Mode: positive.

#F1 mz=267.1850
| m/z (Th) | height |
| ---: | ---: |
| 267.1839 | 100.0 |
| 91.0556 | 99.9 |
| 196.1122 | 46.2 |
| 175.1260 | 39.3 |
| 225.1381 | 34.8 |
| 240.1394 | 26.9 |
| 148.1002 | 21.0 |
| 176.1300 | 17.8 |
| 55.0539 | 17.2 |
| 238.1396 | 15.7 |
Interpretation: Tentative composition C18H23N2+. (p = 0.66). It comes off at 1.9 min.
Possible structures for C18H22N2 [M+H]+ (probability): Dibenzylpiperazine, c1ccc(CN2CCN(Cc3ccccc3)CC2)cc1: 0.46 | something else: 0.54
Peak formulas, by exact mass: 55.0539 C4H7+ | 91.0556 C7H7+ | 196.1122 C14H14N+ (loss of C4H9N) | 225.1381 C15H17N2+ (loss of C3H6) | 267.1839 precursor

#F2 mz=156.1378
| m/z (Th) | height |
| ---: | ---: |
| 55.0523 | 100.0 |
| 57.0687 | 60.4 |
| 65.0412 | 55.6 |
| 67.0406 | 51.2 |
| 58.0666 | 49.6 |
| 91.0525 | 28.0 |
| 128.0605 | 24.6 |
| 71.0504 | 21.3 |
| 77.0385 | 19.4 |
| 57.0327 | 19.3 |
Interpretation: Tentative composition C9H18NO+. Much of the strong signal is not assigned to this ion. It comes off at 2.0 min.

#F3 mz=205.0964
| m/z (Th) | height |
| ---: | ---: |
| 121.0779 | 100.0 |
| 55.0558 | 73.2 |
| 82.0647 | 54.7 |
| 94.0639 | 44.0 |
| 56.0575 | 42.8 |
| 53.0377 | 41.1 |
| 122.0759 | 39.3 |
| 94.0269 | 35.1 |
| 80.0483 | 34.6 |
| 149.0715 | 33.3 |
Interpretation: C11H13N2O2+; most likely C11H12N2O2 as [M+H]+. No structure assigned. Much of the strong signal is not assigned to this ion. It comes off at 2.0 min.

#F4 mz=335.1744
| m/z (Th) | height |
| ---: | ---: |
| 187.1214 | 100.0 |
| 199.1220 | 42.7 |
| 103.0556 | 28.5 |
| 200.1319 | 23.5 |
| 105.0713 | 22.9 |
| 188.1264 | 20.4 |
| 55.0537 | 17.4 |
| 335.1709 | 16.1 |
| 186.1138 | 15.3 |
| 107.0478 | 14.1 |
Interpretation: C21H23N2O2+; most likely C21H22N2O2 as [M+H]+. No structure assigned. (p = 0.75). It comes off at 2.0 min.
Peak formulas, by exact mass: 55.0537 C4H7+ | 103.0556 C8H7+ | 105.0713 C8H9+ | 107.0478 C7H7O+ | 187.1214 C12H15N2+ | 199.1220 C13H15N2+

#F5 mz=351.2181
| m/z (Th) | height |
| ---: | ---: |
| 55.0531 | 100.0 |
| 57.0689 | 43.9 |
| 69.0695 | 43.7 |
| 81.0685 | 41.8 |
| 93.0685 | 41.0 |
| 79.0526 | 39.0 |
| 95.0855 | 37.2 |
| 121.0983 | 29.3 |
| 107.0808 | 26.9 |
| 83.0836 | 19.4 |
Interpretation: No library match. No formula scored well. Small ions: 95.0855 C7H11+, 69.0695 C5H9+, 57.0689 C4H9+, 55.0531 C4H7+. It comes off at 2.1 min.

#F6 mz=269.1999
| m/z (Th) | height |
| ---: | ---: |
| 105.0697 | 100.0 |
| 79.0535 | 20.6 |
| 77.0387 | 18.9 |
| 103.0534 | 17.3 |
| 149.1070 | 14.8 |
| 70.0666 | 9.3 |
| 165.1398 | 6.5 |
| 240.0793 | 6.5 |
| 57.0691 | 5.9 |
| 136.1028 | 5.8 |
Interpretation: C18H25N2+; most likely C18H24N2 as [M+H]+. No structure assigned. Likely class: Benzene and substituted derivatives. (p = 0.79). It comes off at 2.1 min.
Possible structures for C18H24N2 [M+H]+ (probability): N,N'-bis(1-phenylethyl)ethane-1,2-diamine, CC(NCCNC(C)c1ccccc1)c1ccccc1: 0.38 | N,N'-bis(2-phenylethyl)ethane-1,2-diamine, c1ccc(CCNCCNCCc2ccccc2)cc1: 0.06 | something else: 0.56
Peak formulas, by exact mass: 57.0691 C4H9+ | 70.0666 C4H8N+ | 77.0387 C6H5+ | 79.0535 C6H7+ | 103.0534 C8H7+ | 105.0697 C8H9+ | 149.1070 C9H13N2+ | 165.1398 C10H17N2+

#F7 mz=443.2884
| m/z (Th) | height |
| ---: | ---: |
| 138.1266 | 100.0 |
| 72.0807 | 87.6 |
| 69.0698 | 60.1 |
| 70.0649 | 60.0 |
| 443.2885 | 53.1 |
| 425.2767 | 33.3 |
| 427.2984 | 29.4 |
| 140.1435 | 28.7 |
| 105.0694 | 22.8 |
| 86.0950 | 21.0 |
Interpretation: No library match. Formula candidates: C26H39N2O4+, score 0.79. The first would be C26H38N2O4 as [M+H]+. Assuming C26H39N2O4+: fragment formulas: 425.2767 C26H37N2O3+, 140.1435 C9H18N+, 138.1266 C9H16N+, 105.0694 C8H9+, 86.0950 C5H12N+, 72.0807 C4H10N+, 70.0649 C4H8N+, 69.0698 C5H9+. Losses from the precursor: H2O to 425.2767. It comes off at 2.3 min.

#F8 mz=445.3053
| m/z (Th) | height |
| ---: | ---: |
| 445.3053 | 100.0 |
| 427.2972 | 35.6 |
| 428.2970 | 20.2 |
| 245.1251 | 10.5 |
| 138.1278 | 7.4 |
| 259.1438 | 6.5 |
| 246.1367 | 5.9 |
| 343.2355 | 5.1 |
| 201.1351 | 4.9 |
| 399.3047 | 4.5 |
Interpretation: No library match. No formula scored well. Losses from the precursor: H2O to 427.2972. Small ions: 138.1278 C9H16N+. It comes off at 2.3 min.

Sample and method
Species named by the depositors: Marine sponges, algae and tunicates
Preparation in this study: Ethanol extracts partitioned with n-BuOH, analysed by UPLC-QTOF-MS/MS (Agilent 6545); pure compounds run as authentic standards.
Study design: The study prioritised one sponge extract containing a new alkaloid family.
Material: marine sponge n-BuOH extract
Extract: n-BuOH partition of EtOH extract
Method: UPLC-QTOF MS/MS, Agilent 6545
Project: Marine Specimens Lab
